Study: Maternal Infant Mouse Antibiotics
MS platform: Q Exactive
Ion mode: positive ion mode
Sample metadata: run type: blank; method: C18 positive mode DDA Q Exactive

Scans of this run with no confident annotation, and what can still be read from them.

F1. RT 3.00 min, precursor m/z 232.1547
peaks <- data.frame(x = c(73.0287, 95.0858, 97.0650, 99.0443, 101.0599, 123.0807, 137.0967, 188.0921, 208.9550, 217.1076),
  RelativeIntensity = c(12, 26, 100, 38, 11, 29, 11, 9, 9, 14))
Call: Likely formula C11H18O4 ([M+NH4]+, ion C11H22NO4+). Confidence 0.90.

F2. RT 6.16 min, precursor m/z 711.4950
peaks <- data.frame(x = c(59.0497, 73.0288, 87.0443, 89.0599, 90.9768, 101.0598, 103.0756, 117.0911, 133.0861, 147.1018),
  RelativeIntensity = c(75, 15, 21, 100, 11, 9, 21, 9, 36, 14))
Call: Small ions: 133.0861 C6H13O3+, 89.0599 C4H9O2+, 59.0497 C3H7O+.

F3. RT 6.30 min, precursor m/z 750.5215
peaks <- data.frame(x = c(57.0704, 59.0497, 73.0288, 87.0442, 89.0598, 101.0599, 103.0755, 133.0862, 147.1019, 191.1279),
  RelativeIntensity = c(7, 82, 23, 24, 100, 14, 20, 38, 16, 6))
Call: Small ions: 133.0862 C6H13O3+, 89.0598 C4H9O2+, 59.0497 C3H7O+.

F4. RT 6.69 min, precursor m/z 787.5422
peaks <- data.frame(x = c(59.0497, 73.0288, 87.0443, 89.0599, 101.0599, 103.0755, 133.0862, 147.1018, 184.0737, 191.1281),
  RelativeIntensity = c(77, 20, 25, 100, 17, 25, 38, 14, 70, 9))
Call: Small ions: 133.0862 C6H13O3+, 89.0599 C4H9O2+, 59.0497 C3H7O+.

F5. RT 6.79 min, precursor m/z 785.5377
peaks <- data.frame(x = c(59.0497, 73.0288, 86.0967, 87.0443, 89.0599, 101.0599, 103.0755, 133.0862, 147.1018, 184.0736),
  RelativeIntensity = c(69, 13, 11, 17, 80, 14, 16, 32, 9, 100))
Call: Small ions: 133.0862 C6H13O3+, 89.0599 C4H9O2+, 59.0497 C3H7O+.

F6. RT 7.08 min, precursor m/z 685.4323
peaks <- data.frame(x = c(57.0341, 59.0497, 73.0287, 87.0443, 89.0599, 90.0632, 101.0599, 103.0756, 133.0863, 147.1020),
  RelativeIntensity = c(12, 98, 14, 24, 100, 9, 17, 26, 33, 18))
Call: Small ions: 133.0863 C6H13O3+, 89.0599 C4H9O2+, 59.0497 C3H7O+. Formula candidates: C40H61O9+ (score 0.75, explains 84%). Top candidate: [M+H]+ of C40H60O9.

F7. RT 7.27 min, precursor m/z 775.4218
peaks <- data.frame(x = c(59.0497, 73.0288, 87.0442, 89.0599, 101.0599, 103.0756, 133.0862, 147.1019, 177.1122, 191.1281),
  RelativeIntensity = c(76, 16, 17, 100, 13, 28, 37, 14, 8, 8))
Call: Small ions: 133.0862 C6H13O3+, 89.0599 C4H9O2+, 59.0497 C3H7O+.
